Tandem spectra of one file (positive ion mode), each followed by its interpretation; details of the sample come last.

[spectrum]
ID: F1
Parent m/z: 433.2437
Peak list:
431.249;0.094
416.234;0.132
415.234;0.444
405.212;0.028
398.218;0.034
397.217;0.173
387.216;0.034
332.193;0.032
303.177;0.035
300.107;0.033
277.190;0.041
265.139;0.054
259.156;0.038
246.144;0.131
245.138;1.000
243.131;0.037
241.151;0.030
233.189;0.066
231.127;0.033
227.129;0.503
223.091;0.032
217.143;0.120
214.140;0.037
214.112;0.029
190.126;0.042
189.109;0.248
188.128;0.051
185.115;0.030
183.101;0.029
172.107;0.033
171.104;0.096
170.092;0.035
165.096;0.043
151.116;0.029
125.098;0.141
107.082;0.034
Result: Precursor loses H2O to 415.234. Best ion formula, uncertain: C21H37O9+. Eluted at 258 s.

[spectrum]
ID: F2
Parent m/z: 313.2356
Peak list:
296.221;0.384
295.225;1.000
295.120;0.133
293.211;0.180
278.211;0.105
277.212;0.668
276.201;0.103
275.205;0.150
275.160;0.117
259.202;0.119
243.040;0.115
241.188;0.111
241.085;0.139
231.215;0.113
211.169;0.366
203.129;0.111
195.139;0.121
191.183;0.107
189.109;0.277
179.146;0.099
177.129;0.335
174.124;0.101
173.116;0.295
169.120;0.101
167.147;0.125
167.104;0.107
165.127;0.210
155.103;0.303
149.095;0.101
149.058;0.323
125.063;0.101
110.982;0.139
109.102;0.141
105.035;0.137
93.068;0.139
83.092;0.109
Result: Precursor loses H2O to 295.225, 2 H2O to 277.212, 3 H2O to 259.202. Best ion formula, uncertain: C18H33O4+. Eluted at 252 s.

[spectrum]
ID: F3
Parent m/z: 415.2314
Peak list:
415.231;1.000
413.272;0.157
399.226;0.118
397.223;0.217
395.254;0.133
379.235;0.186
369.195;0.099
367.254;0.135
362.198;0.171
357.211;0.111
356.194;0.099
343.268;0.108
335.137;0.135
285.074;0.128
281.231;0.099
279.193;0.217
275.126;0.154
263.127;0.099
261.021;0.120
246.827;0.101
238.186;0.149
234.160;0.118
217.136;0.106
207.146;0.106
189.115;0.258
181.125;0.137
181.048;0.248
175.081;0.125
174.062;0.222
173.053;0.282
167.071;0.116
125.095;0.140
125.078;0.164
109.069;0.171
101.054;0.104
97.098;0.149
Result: Precursor loses H2O to 397.223. Ion formula C21H35O8+; adduct and structure open. This ion alone may not settle the call. Much of the strong signal is not assigned to this ion. Eluted at 259 s.

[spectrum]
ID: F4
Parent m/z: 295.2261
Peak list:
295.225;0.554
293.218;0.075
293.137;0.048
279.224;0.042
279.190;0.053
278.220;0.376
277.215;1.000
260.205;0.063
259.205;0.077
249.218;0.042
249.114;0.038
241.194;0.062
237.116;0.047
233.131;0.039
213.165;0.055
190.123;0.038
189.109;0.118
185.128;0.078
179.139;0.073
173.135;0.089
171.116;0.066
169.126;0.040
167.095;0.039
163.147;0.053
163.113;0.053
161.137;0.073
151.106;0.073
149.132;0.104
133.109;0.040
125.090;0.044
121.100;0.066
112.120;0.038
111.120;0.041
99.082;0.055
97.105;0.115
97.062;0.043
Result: Precursor loses H2O to 277.215. Ion formula C18H31O3+; adduct and structure open. (p = 1.00). Eluted at 251 s.

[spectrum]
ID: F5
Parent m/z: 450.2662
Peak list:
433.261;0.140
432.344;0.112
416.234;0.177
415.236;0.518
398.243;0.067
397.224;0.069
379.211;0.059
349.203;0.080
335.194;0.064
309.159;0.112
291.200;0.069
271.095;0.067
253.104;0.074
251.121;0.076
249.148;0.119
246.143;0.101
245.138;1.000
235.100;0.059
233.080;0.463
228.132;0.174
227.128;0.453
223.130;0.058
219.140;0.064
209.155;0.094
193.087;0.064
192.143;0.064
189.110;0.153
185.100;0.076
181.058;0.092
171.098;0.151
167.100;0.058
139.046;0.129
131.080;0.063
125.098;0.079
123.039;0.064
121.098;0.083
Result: Best ion formula, uncertain: C21H40NO9+. Eluted at 257 s.

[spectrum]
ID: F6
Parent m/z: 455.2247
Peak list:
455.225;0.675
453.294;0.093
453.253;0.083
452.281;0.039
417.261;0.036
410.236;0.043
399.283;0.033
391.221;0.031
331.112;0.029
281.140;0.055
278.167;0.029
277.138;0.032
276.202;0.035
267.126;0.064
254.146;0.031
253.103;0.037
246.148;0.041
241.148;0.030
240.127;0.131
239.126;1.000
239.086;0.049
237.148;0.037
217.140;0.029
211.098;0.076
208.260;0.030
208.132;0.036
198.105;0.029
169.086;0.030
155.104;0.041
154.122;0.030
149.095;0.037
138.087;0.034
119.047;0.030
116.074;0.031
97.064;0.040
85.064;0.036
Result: Best ion formula, uncertain: C21H36NaO9+. Eluted at 259 s.

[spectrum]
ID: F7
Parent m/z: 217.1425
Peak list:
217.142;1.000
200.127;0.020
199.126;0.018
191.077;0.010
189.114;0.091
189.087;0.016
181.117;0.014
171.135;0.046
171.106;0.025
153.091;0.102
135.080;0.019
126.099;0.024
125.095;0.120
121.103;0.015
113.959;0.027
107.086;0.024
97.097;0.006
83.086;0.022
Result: Ion formula C11H21O4+; adduct and structure open. This scan alone may not settle the call. Eluted at 260 s.

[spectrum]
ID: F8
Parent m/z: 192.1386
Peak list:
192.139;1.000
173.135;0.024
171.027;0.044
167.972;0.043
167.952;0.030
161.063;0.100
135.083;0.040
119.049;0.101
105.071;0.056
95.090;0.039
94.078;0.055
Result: Best ion formula, uncertain: C12H18NO+. Eluted at 255 s.

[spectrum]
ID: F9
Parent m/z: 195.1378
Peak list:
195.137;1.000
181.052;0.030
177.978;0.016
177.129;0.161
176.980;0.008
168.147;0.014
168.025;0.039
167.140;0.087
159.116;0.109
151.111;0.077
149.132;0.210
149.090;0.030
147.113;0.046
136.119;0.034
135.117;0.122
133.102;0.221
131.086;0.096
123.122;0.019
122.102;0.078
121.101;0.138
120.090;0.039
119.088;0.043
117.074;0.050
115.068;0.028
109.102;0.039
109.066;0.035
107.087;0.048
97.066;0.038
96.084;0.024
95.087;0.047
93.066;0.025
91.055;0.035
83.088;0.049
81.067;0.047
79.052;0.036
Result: Precursor loses 2 H2O to 159.116, CH2O2 to 149.132, C2H4O2 to 135.117. C12H19O2+; most likely C12H20O3 as [M+H-H2O]+. No structure assigned. This scan alone may not settle the call. (p = 0.81). Eluted at 249 s.

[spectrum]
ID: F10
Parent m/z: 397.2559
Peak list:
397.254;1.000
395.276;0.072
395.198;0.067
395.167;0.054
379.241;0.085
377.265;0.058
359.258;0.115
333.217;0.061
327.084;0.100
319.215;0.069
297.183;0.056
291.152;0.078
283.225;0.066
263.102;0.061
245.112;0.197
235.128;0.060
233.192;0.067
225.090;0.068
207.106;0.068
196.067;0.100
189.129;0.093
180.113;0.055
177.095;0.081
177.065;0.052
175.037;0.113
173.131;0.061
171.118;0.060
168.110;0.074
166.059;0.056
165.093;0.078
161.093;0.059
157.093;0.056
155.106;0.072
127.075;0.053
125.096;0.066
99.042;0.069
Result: Best ion formula, uncertain: C20H38NaO6+. This ion alone may not settle the call. Eluted at 253 s.

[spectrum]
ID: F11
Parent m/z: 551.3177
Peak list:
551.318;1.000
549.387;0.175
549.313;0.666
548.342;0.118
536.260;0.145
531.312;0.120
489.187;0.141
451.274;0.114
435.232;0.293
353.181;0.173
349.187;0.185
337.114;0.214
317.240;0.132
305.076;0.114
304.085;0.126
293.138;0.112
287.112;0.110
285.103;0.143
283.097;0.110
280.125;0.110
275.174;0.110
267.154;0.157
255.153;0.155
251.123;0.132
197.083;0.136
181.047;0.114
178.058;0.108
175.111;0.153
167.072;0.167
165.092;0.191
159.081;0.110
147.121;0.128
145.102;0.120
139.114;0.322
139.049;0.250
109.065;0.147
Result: Precursor loses HF to 531.312. By mass alone: 145.102 C11H13+. No confident formula. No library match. Eluted at 252 s.

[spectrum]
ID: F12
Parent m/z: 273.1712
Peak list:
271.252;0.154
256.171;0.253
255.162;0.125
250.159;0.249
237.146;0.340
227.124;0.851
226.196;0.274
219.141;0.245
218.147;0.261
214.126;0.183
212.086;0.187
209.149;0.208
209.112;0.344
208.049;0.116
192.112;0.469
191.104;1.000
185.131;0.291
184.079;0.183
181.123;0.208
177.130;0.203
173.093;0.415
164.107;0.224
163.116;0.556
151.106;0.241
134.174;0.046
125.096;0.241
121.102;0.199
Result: Precursor loses H2O to 255.162, 3 H2O to 219.141. Best ion formula, uncertain: C14H25O5+. This scan alone may not settle the call. Much of the strong signal is not assigned to this ion. Eluted at 254 s.

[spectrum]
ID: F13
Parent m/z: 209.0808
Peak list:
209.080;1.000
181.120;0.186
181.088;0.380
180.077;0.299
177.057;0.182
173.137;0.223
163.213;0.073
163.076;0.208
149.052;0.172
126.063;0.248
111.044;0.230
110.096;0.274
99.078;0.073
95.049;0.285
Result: Precursor loses CH2O2 to 163.076. C11H13O4+; most likely C11H12O4 as [M+H]+. No structure assigned. Eluted at 253 s.

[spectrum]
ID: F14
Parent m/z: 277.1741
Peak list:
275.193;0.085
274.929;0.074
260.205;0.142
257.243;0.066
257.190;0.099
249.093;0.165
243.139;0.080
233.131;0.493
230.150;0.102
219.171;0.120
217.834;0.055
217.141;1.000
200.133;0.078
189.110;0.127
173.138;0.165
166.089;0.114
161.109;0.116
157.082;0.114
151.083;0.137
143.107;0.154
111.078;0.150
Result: By mass alone: 173.138 C7H17N4O+, 143.107 C8H15O2+. No confident formula. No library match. Eluted at 259 s.

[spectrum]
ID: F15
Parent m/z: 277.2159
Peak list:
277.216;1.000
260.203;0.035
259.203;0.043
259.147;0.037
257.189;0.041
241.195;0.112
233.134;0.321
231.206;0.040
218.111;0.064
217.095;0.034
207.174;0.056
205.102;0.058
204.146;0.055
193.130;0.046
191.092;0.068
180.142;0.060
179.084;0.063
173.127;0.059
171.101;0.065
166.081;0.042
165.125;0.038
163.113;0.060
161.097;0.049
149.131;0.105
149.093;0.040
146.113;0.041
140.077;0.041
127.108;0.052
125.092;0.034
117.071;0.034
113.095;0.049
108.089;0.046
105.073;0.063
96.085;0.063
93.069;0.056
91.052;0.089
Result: Precursor loses 2 H2O to 241.195. Best ion formula, uncertain: C18H29O2+. Eluted at 250 s.

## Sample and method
Organism: Homo sapiens
Mass spectrometer: maXis
Preparation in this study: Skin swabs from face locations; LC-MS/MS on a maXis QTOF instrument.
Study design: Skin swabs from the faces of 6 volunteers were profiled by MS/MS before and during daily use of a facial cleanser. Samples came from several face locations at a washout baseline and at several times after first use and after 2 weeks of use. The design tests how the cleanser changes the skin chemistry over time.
Time: day 1, 24 hours after first use
Treatment: Colgate facial cleanser
Material: facial skin swab
Dataset: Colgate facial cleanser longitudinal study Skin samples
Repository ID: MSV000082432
